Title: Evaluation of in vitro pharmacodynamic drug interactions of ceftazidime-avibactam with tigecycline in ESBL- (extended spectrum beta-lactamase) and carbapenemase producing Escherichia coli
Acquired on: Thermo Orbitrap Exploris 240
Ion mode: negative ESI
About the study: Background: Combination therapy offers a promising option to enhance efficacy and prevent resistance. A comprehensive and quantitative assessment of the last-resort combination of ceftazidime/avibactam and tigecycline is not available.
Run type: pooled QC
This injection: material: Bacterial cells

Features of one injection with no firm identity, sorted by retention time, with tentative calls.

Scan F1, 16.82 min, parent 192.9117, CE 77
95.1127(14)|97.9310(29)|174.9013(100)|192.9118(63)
Likely inorganic or metal-containing ion. This scan alone may not settle the call. (p = 0.78)

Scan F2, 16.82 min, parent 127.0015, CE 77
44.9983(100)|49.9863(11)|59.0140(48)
Likely salt cluster ion: C3H4O4Na-. (p = 0.96)

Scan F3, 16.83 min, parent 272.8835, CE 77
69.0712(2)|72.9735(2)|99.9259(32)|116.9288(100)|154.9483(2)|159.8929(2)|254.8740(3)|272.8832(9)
Likely inorganic or metal-containing ion. This scan alone may not settle the call. (p = 0.78)
